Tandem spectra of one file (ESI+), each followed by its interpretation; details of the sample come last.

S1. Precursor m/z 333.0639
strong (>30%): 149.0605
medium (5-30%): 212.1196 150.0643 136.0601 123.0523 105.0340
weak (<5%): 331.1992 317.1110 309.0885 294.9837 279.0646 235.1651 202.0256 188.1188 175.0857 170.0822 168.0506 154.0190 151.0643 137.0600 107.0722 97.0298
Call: Formula candidates: C16H14ClN2O4+ (74% of fragment height). Elutes at 0.7 min.

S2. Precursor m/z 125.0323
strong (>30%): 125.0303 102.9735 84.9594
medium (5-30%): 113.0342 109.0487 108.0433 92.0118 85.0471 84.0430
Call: No confident match or formula. Elutes at 0.8 min.

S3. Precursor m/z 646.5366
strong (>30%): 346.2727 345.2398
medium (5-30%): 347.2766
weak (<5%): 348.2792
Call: Formula candidates: C40H72NO5+ (100% of fragment height). Elutes at 6.4 min.

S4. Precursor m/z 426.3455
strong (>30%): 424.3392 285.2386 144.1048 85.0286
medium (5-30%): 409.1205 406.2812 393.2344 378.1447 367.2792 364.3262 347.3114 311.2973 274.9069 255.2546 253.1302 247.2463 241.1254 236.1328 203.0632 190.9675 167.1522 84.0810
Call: Low-mass fragments fit 85.0286 C4H5O2+, 84.0810 C5H10N+. Elutes at 6.7 min.

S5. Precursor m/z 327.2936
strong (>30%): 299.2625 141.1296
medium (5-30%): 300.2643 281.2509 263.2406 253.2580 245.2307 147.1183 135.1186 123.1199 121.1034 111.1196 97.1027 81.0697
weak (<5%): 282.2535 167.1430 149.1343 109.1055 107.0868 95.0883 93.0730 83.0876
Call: Precursor loses C2H4 to 299.2625. Low-mass fragments fit 81.0697 C6H9+. Elutes at 7.6 min.

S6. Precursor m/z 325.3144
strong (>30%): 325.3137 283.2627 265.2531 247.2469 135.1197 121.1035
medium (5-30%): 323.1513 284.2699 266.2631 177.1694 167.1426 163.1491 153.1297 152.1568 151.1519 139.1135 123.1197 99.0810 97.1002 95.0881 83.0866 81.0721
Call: Low-mass fragments fit 97.1002 C7H13+, 83.0866 C6H11+. Elutes at 7.7 min.

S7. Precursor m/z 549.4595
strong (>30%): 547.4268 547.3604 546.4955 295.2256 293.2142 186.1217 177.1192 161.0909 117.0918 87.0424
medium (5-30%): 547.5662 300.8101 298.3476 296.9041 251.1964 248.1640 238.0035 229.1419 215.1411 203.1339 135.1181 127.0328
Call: Low-mass fragments fit 161.0909 C6H13N2O3+, 135.1181 C10H15+, 117.0918 C6H13O2+. Elutes at 8.5 min.

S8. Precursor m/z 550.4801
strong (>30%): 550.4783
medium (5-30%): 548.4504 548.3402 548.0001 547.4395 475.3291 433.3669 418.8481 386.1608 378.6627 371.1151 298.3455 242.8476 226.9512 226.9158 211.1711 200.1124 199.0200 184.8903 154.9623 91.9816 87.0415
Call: Composition C32H65NNaO4+; not identified further. Another ion of the same compound would help confirm this. Elutes at 8.8 min.

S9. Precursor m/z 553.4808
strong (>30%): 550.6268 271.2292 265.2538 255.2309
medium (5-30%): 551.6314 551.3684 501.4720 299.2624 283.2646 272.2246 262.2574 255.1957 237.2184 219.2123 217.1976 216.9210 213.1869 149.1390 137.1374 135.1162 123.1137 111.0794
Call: Tentative composition C34H65O5+. Elutes at 9.0 min.

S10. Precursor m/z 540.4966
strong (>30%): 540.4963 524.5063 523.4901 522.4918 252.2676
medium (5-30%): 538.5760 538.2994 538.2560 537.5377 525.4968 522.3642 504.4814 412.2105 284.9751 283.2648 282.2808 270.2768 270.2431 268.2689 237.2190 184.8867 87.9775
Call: Tentative composition C33H66NO4+. Elutes at 9.0 min.

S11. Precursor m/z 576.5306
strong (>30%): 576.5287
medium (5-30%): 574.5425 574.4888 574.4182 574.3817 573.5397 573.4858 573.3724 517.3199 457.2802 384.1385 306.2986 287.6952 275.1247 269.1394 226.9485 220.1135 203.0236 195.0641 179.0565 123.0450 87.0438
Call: Tentative composition C35H71NNaO3+. Another ion of the same compound would help confirm this. Elutes at 10.3 min.

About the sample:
Sample origin: Homo sapiens
MS platform: impact
Sample: material: feces; extract: ethanol-water (9:1); method: C18 reverse phase, ESI positive, Maxis Impact HD; clinical group: healthy; time: day 12
Study: Malawi Legume Study
Keywords: Stool, metabolomics
Accession: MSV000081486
